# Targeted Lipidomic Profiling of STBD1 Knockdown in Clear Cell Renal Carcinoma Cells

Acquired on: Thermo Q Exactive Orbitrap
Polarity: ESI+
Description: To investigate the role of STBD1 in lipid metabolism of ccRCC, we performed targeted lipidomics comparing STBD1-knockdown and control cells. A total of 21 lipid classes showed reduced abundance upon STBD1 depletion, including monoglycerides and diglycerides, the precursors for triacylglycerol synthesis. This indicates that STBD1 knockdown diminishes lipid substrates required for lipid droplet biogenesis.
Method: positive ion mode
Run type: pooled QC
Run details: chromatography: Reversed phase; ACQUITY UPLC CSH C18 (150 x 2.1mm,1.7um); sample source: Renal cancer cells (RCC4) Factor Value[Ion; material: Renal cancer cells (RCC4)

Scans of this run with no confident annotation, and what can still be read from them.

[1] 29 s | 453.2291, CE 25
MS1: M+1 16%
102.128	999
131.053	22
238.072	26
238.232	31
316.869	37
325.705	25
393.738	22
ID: Fragments with one fitting formula: 102.128 C6H16N+. Candidate ion formulas, none certain: C28H29N4O2+ (score 0.09, explains 50%). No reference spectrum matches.

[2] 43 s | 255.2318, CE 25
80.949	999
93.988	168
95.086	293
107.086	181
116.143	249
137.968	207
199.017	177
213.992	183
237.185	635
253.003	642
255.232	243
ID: Fragments with one fitting formula: 95.086 C7H11+. No confident formula. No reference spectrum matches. The spectrum may be mixed.

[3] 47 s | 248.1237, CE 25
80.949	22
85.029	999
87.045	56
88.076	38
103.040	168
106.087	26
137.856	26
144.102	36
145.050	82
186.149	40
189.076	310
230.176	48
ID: Fragments with one fitting formula: 103.040 C4H7O3+, 87.045 C4H7O2+, 85.029 C4H5O2+. No confident formula. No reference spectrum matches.

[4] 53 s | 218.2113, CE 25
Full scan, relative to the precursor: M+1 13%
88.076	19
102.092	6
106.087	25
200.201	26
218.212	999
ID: The ion is C12H28NO2+. Estimated probability 1.00.

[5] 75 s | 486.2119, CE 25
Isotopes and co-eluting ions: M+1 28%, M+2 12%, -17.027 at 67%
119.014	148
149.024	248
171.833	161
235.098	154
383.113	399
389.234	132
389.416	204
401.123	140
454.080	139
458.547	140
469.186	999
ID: Ion C26H32NO8+, likely [M+NH4]+ of C26H28O8; structure open. Estimated probability 0.75.
Candidates for C26H28O8 [M+NH4]+, with the chance of each: CC1(C)COC(=O)c2ccc(cc2)C(=O)OCC(C)(C)COC(=O)c2ccc(cc2)C(=O)OC1 (23%); CC1(C)COC(=O)c2cccc(c2)C(=O)OCC(C)(C)COC(=O)c2cccc(c2)C(=O)OC1 (20%); CC1(C)COC(=O)c2ccccc2C(=O)OCC(C)(C)COC(=O)c2ccccc2C(=O)OC1 (17%); O=C1OCCCCCOC(=O)c2ccc(cc2)C(=O)OCCCCCOC(=O)c2ccc1cc2 (4%); none of these (36%)
Assigned peaks: 469.186 = C26H29O8+ loss of NH3; 383.113 = C21H19O7+ loss of C5H13NO; 235.098 = C13H15O4+; 149.024 = C8H5O3+

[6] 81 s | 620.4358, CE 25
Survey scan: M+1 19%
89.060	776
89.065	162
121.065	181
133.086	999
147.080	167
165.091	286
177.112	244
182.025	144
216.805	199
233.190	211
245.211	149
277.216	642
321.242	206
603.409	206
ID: Fragments with one fitting formula: 121.065 C8H9O+, 89.060 C4H9O2+. Commonly read as 89.060 (polyethylene glycol unit), though other structures fit. No confident formula. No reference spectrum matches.

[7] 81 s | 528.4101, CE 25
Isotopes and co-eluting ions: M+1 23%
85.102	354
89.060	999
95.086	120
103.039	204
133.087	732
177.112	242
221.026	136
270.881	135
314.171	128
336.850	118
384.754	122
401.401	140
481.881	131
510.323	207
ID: Ion C26H58NO9+, likely [M+NH4]+ of C26H54O9; structure open. Estimated probability 0.90.
Candidates for C26H54O9 [M+NH4]+, with the chance of each: CCCCCCCCCCOCCOCCOCCOCCOCCOCCOCCOCCO (47%); CC(C)CCCCCCCOCCOCCOCCOCCOCCOCCOCCOCCO (8%); CCCCCC(CCC)COCCOCCOCCOCCOCCOCCOCCOCCO (4%); none of these (41%)
Assigned peaks: 401.401 = C25H53O3+ loss of CH5NO6; 177.112 = C8H17O4+; 133.087 = C6H13O3+; 103.039 = C4H7O3+; 95.086 = C7H11+; 89.060 = C4H9O2+; 85.102 = C6H13+

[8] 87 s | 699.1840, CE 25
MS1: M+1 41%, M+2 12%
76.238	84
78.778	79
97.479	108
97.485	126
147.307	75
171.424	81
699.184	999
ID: Best ion formula, uncertain: C36H36KO12+. This ion alone may not settle the call.

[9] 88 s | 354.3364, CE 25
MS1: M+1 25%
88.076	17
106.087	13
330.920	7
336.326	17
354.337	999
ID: The ion is C22H44NO2+. Estimated probability 0.99.
Assigned peaks: 354.337 = precursor; 106.087 = C4H12NO2+; 88.076 = C4H10NO+

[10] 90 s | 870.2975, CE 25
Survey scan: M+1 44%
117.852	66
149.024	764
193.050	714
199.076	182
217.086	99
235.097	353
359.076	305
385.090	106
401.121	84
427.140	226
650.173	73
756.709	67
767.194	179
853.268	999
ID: Best ion formula, uncertain: C46H48NO16+. Estimated probability 0.66.
Assigned peaks: 650.173 = C29H32NO16+; 427.140 = C23H23O8+; 235.097 = C13H15O4+; 199.076 = C13H11O2+; 193.050 = C10H9O4+; 149.024 = C8H5O3+

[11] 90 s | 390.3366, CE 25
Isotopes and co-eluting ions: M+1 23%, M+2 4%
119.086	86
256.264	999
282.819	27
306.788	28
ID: The ion is C25H44NO2+.

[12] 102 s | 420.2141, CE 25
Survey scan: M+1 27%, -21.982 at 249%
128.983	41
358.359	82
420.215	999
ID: The ion is C24H31NNaO4+. This ion alone may not settle the call.

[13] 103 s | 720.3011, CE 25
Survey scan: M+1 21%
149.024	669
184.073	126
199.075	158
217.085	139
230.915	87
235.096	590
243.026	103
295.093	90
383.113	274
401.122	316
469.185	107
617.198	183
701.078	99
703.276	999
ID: Losses from the precursor: NH3 to 703.276. Candidate ion formulas, none certain: C31H50N3O14S+ (score 0.12, explains 78%). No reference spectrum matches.

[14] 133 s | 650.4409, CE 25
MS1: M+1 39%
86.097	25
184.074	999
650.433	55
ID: Likely the lipid PC 25:1;O (C33H64NO9P, [M+H]+). Estimated probability 0.81.
Assigned peaks: 184.074 = C5H15NO4P+

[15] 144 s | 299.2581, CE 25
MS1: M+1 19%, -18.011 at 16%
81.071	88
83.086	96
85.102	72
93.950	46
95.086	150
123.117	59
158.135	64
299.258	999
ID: Tentatively the lipid MG 15:0 (C18H36O4, [M+H-H2O]+). Estimated probability 0.58.
Assigned peaks: 299.258 = precursor; 123.117 = C9H15+ loss of C9H20O3; 95.086 = C7H11+; 85.102 = C6H13+; 83.086 = C6H11+; 81.071 = C6H9+

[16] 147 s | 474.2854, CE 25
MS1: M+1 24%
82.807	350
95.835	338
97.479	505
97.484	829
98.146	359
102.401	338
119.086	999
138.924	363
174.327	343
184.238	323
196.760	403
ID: Best ion formula, uncertain: C27H40NO6+. Some main peaks are unassigned, so the spectrum may be mixed.

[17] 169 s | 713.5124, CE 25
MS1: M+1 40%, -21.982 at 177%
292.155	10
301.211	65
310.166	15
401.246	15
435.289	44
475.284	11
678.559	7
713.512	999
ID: Candidate ion formulas, none certain: C37H76N2NaO5P2+ (score 0.09, explains 92%). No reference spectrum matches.

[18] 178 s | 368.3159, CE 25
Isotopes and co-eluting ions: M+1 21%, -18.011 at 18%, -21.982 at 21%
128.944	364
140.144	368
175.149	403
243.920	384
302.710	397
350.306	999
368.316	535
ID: Best ion formula, uncertain: C22H42NO3+.

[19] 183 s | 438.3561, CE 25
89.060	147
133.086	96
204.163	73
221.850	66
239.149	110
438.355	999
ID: Best ion formula, uncertain: C24H49NNaO4+. This ion alone may not settle the call. The spectrum may be mixed.

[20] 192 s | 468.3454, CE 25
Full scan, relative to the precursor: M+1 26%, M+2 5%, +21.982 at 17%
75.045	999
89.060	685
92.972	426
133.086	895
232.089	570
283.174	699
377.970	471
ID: Tentatively the lipid LPA O-20:1 (C23H47O6P, [M+NH4]+). Estimated probability 0.51.
Assigned peaks: 75.045 = C3H7O2+

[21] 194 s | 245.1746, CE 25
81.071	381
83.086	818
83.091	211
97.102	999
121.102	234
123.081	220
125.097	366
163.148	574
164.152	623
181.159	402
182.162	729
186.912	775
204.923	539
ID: Ion C13H25O4+, likely [M+H]+ of C13H24O4; structure open. The spectrum may be mixed.

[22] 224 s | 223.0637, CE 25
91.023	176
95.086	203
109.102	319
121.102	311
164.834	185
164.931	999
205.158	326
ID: Fragments with one fitting formula: 95.086 C7H11+. No confident formula. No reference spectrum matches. The spectrum may be mixed.

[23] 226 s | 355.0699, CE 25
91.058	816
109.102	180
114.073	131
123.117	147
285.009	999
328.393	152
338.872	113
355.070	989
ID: Fragments with one fitting formula: 123.117 C9H15+, 109.102 C8H13+. No confident formula. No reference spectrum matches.

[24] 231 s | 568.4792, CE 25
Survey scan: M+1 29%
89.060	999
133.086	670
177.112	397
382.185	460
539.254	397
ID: Best ion formula, uncertain: C30H66NO8+. Estimated probability 0.64.
Candidates for C30H62O8 [M+NH4]+, with the chance of each: CCCCCCCCCCCCCCCCOCCOCCOCCOCCOCCOCCOCCO (38%); CCCCCCCCOCCOCCOCCOCCOCCOCCOCCOCCCCCCCC (3%); none of these (59%)

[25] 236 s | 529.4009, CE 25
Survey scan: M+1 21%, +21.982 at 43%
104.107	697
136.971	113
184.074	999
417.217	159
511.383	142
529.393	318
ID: Fragments with one fitting formula: 104.107 C5H14NO+. Commonly read as 104.107 (choline), though other structures fit. Candidate ion formulas, none certain: C32H53N2O4+ (score 0.20, explains 62%). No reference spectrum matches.

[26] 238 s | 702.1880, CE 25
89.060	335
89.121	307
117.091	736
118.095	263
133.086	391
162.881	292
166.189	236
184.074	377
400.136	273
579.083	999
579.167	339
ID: Fragments with one fitting formula: 133.086 C6H13O3+, 117.091 C6H13O2+, 89.060 C4H9O2+. Commonly read as 133.086 (polyethylene glycol unit), 89.060 (polyethylene glycol unit), though other structures fit. No confident formula. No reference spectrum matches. The spectrum may be mixed.

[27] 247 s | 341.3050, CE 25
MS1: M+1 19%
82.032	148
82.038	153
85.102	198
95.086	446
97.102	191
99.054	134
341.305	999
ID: Best ion formula, uncertain: C21H41O3+. Estimated probability 0.83.
Candidates for C21H40O3 [M+H]+, with the chance of each: Glycidyl stearate, CCCCCCCCCCCCCCCCCC(=O)OCC1CO1 (16%); none of these (84%)
Assigned peaks: 341.305 = precursor; 97.102 = C7H13+; 95.086 = C7H11+; 85.102 = C6H13+

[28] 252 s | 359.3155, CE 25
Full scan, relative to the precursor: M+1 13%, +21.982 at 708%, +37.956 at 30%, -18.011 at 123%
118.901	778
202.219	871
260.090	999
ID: Best ion formula, uncertain: C21H43O4+. This ion alone may not settle the call. Some main peaks are unassigned, so the spectrum may be mixed.

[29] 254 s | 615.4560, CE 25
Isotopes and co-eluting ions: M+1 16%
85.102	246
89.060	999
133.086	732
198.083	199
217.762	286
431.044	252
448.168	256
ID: Fragments with one fitting formula: 133.086 C6H13O3+, 89.060 C4H9O2+, 85.102 C6H13+. Commonly read as 133.086 (polyethylene glycol unit), 89.060 (polyethylene glycol unit), though other structures fit. No confident formula. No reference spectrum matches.
